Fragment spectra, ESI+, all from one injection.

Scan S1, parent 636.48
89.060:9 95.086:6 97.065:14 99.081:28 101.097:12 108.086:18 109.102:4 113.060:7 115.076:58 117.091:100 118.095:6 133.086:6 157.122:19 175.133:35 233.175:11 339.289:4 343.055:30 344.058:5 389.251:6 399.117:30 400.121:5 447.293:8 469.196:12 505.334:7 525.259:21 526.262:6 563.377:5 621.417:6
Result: Small ions: 117.091 C6H13O2+, 115.076 C6H11O2+, 113.060 C6H9O2+, 101.097 C6H13O+, 99.081 C6H11O+, 97.065 C6H9O+, 95.086 C7H11+, 89.060 C4H9O2+. Retention time: 3719 s.

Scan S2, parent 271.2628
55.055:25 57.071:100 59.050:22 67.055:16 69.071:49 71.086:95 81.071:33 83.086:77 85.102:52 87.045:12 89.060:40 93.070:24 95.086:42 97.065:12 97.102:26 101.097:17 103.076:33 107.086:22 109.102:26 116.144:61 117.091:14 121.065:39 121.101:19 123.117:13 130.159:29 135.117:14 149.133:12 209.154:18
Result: Small ions: 117.091 C6H13O2+, 103.076 C5H11O2+, 101.097 C6H13O+, 97.102 C7H13+, 89.060 C4H9O2+, 87.045 C4H7O2+, 85.102 C6H13+, 83.086 C6H11+, 71.086 C5H11+, 69.071 C5H9+, 67.055 C5H7+, 59.050 C3H7O+, 57.071 C4H9+, 55.055 C4H7+. Retention time: 3693 s.

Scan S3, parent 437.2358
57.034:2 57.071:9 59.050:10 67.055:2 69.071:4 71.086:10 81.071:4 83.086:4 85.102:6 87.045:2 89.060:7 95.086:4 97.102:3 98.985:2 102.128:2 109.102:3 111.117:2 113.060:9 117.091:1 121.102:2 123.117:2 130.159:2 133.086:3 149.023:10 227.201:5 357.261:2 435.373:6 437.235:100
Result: Small ions: 130.159 C8H20N+, 123.117 C9H15+, 121.102 C9H13+, 117.091 C6H13O2+, 113.060 C6H9O2+, 111.117 C8H15+, 109.102 C8H13+, 102.128 C6H16N+, 97.102 C7H13+, 95.086 C7H11+, 89.060 C4H9O2+, 87.045 C4H7O2+, 85.102 C6H13+, 83.086 C6H11+, 81.071 C6H9+, 71.086 C5H11+, 69.071 C5H9+, 67.055 C5H7+, 59.050 C3H7O+, 57.071 C4H9+, 57.034 C3H5O+. Retention time: 3717 s.

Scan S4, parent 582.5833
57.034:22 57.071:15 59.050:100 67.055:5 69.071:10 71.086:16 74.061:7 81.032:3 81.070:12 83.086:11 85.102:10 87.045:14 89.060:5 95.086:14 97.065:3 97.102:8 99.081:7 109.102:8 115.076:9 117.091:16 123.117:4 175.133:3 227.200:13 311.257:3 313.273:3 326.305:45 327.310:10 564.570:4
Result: Small ions: 115.076 C6H11O2+, 109.102 C8H13+, 99.081 C6H11O+, 97.102 C7H13+, 95.086 C7H11+, 87.045 C4H7O2+, 85.102 C6H13+, 83.086 C6H11+, 81.070 C6H9+, 74.061 C3H8NO+, 71.086 C5H11+, 69.071 C5H9+, 59.050 C3H7O+, 57.071 C4H9+, 57.034 C3H5O+. Retention time: 3710 s.

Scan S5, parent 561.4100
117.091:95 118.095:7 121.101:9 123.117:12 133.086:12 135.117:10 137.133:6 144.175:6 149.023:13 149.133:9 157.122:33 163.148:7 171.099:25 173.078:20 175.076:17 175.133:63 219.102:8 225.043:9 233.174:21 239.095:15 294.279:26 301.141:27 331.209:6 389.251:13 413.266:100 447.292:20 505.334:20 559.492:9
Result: Small ions: 149.133 C11H17+, 144.175 C9H22N+, 137.133 C10H17+, 123.117 C9H15+, 121.101 C9H13+, 117.091 C6H13O2+. Retention time: 3707 s.

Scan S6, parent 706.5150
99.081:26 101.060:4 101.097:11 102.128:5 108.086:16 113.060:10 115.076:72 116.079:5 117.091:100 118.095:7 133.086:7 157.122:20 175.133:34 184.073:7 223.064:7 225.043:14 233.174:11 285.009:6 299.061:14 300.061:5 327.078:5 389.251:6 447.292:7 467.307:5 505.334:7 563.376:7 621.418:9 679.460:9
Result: Small ions: 117.091 C6H13O2+, 115.076 C6H11O2+, 113.060 C6H9O2+, 102.128 C6H16N+, 101.097 C6H13O+, 99.081 C6H11O+. Retention time: 3693 s.

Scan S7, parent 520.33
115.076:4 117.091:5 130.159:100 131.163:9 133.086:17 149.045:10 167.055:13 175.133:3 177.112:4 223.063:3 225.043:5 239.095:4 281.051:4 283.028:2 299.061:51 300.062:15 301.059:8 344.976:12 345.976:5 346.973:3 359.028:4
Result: Small ions: 130.159 C8H20N+, 117.091 C6H13O2+. Retention time: 3712 s.

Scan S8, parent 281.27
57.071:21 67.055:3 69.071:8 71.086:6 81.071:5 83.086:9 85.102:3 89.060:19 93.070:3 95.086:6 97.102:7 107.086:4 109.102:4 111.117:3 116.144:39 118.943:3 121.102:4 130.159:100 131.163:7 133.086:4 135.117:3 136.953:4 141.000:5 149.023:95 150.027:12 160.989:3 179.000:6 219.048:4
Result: Small ions: 130.159 C8H20N+, 116.144 C7H18N+, 81.071 C6H9+, 71.086 C5H11+, 69.071 C5H9+, 57.071 C4H9+. Retention time: 3718 s.

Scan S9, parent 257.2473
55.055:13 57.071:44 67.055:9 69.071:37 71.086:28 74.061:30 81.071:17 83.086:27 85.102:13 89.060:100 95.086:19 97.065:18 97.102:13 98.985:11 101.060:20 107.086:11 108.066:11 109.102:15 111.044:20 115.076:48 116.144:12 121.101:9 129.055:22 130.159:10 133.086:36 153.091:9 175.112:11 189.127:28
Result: Small ions: 115.076 C6H11O2+, 101.060 C5H9O2+, 97.102 C7H13+, 89.060 C4H9O2+, 85.102 C6H13+, 83.086 C6H11+, 71.086 C5H11+, 69.071 C5H9+, 57.071 C4H9+, 55.055 C4H7+. Retention time: 3693 s.

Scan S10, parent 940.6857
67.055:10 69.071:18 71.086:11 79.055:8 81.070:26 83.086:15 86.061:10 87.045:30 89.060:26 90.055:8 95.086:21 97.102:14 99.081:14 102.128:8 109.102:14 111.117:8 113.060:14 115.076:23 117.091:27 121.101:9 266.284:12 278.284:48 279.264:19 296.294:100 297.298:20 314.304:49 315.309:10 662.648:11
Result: Small ions: 121.101 C9H13+, 117.091 C6H13O2+, 115.076 C6H11O2+, 113.060 C6H9O2+, 111.117 C8H15+, 109.102 C8H13+, 102.128 C6H16N+, 99.081 C6H11O+, 97.102 C7H13+, 95.086 C7H11+, 90.055 C3H8NO2+, 89.060 C4H9O2+, 87.045 C4H7O2+, 86.061 C4H8NO+, 83.086 C6H11+, 81.070 C6H9+, 79.055 C6H7+, 71.086 C5H11+, 69.071 C5H9+, 67.055 C5H7+. Retention time: 3698 s.

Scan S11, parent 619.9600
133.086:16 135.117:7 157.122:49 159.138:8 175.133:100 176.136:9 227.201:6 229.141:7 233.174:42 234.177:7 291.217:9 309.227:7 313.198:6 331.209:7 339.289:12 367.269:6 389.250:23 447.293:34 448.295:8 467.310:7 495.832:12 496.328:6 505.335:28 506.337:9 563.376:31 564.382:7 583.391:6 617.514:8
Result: Small ions: 135.117 C10H15+. Retention time: 3718 s.

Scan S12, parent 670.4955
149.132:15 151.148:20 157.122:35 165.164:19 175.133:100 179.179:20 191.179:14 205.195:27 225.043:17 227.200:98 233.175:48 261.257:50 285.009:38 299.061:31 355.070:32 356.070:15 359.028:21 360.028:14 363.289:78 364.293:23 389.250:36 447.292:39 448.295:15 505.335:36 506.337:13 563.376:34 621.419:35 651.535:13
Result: Small ions: 151.148 C11H19+. Retention time: 3694 s.

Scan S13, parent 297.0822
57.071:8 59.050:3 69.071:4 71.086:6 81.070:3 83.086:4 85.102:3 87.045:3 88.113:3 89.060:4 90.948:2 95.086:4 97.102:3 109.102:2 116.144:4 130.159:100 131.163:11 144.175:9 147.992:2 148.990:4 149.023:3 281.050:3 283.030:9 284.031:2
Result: Small ions: 71.086 C5H11+, 57.071 C4H9+. Retention time: 3695 s.

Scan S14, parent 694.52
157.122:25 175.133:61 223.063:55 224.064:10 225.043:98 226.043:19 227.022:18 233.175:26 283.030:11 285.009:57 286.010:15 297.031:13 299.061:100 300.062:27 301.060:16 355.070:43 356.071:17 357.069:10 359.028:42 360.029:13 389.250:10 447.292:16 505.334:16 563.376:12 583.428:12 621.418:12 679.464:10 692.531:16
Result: Likely siloxane background ion. Retention time: 3692 s.

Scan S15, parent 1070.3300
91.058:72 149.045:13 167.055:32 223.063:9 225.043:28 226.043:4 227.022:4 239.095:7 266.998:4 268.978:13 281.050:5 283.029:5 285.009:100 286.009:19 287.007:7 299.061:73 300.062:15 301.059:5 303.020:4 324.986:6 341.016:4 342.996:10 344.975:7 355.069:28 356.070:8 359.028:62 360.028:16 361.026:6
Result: Likely siloxane background ion. Retention time: 3713 s.

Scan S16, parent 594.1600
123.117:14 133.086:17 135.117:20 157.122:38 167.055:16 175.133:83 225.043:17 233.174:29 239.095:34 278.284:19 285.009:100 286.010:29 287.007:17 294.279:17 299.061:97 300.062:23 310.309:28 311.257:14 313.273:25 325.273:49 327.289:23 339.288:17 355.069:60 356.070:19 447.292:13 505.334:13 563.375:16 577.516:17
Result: Likely siloxane background ion. Retention time: 3695 s.

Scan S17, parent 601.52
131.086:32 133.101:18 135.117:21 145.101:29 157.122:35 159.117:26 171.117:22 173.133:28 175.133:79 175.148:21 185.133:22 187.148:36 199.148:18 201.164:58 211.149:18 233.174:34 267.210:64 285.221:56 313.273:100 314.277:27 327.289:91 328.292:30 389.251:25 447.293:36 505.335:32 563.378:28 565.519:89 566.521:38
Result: Small ions: 173.133 C13H17+, 135.117 C10H15+, 131.086 C10H11+. Retention time: 3691 s.

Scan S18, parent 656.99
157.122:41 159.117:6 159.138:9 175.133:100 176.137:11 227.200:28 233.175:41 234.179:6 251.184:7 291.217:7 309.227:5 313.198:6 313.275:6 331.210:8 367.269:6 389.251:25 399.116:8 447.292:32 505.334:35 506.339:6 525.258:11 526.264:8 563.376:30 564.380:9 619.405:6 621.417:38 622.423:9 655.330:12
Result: Small ions: 159.117 C12H15+. Retention time: 3716 s.

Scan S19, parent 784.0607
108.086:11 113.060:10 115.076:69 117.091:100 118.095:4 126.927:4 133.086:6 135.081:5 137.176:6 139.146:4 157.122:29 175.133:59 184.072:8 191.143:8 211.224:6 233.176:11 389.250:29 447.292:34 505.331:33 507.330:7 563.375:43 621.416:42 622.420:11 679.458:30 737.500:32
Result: Small ions: 117.091 C6H13O2+, 113.060 C6H9O2+. Retention time: 3698 s.

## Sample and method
Organism or sample type: Theonella swinhoei
Acquired on: Q Exactive
Preparation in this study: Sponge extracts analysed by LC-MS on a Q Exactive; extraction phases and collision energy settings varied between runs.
Dataset: Theonella swinhoei (white chemotype)
